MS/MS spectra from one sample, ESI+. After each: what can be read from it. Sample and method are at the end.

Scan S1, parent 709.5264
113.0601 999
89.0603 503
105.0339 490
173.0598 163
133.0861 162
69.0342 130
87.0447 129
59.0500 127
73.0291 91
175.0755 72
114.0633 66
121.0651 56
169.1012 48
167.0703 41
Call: By mass alone: 89.0603 C4H9O2+, 87.0447 C4H7O2+, 73.0291 C3H5O2+, 59.0500 C3H7O+. Possible markers: 89.0603 (polyethylene glycol unit). Tentative formulas, best first: C41H73O9+ (94% of fragment height). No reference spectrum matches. tR 1394 s.

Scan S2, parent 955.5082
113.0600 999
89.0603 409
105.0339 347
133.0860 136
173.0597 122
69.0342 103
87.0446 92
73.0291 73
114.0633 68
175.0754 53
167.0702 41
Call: By mass alone: 89.0603 C4H9O2+, 87.0446 C4H7O2+, 73.0291 C3H5O2+. Possible markers: 89.0603 (polyethylene glycol unit). No confident formula. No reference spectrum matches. tR 1395 s.

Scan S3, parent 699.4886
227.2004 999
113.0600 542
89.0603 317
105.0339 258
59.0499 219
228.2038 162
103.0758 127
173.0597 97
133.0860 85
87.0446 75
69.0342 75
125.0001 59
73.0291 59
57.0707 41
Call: [M+H]+ of C35H70O13; a weak lead is CCCCCCCCCCCC(=O)OCCOCCOCCOCCOCCOCCOCCOCCOCCOCCOCCOC or something close to it. Confidence 0.65. tR 1396 s.
Peak assignments: 57.0707 C4H9+ | 59.0499 C3H7O+ | 69.0342 C4H5O+ | 73.0291 C3H5O2+ | 87.0446 C4H7O2+ | 89.0603 C4H9O2+ | 103.0758 C5H11O2+ | 105.0339 C7H5O+ | 113.0600 C6H9O2+ | 227.2004 C14H27O2+
Candidates for C35H70O13 [M+H]+, with the chance of each: CCCCCCCCCCCC(=O)OCCOCCOCCOCCOCCOCCOCCOCCOCCOCCOCCOC: 65% | other: 35%

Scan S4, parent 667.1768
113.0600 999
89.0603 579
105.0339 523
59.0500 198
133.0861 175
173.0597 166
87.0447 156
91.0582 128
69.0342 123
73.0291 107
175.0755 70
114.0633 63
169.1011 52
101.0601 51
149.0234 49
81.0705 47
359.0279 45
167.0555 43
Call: By mass alone: 89.0603 C4H9O2+, 87.0447 C4H7O2+, 73.0291 C3H5O2+, 59.0500 C3H7O+. Possible markers: 89.0603 (polyethylene glycol unit). No confident formula. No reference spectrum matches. tR 1396 s.

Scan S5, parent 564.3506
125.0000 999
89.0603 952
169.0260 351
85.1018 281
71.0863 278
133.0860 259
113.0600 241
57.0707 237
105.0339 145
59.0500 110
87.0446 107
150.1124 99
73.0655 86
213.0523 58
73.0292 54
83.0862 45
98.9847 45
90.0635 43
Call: Likely formula C24H51O11P ([M+NH4]+, ion C24H55NO11P+). Confidence 0.84. tR 1396 s.
Peak assignments: 57.0707 C4H9+ | 59.0500 C3H7O+ | 71.0863 C5H11+ | 73.0292 C3H5O2+ | 73.0655 C4H9O+ | 83.0862 C6H11+ | 85.1018 C6H13+ | 87.0446 C4H7O2+ | 89.0603 C4H9O2+ | 98.9847 H4O4P+ | 105.0339 C7H5O+ | 113.0600 C6H9O2+ | 125.0000 C2H6O4P+ | 150.1124 C6H16NO3+ | 169.0260 C4H10O5P+ | 213.0523 C6H14O6P+
Candidates for C24H51O11P [M+NH4]+, with the chance of each: CCCCCCCCCCOCCOCCOCCOCCOCCOCCOCCOP(=O)(O)O (in silico): 17% | other: 83%

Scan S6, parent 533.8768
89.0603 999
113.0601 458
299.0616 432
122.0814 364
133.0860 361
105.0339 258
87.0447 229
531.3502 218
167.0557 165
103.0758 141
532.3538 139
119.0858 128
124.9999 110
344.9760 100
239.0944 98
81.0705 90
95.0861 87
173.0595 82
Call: By mass alone: 122.0814 C4H12NO3+, 89.0603 C4H9O2+, 87.0447 C4H7O2+, 81.0705 C6H9+. Possible markers: 89.0603 (polyethylene glycol unit). No confident formula. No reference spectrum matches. tR 1397 s.

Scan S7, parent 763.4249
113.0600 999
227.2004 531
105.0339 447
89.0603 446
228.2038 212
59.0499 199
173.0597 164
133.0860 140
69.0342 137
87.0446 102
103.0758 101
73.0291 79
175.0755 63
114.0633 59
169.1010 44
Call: By mass alone: 89.0603 C4H9O2+, 87.0446 C4H7O2+, 73.0291 C3H5O2+, 59.0499 C3H7O+. Possible markers: 89.0603 (polyethylene glycol unit). No confident formula. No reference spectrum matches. tR 1397 s.

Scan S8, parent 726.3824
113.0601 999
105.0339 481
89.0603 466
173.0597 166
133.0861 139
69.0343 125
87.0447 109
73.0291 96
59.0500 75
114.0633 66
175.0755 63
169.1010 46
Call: By mass alone: 89.0603 C4H9O2+, 87.0447 C4H7O2+, 73.0291 C3H5O2+, 59.0500 C3H7O+. Possible markers: 89.0603 (polyethylene glycol unit). No confident formula. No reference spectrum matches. tR 1397 s.

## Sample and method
Source: Theonella swinhoei
MS platform: Q Exactive
Strain: yellow chemotype
Data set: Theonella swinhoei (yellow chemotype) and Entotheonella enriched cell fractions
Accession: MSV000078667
